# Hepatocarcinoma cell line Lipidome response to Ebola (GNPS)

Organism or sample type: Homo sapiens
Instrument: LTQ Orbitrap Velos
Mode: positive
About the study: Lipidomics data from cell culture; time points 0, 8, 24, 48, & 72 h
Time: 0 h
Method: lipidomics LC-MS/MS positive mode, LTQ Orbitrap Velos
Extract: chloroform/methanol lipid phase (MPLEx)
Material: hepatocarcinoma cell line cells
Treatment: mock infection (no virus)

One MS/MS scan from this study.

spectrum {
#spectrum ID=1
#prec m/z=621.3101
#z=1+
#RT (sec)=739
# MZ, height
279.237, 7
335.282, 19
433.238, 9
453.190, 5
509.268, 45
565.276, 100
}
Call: Ion formula C33H51O7P2+; adduct and structure open. This scan alone may not settle the call. Much of the strong signal is not assigned to this ion.
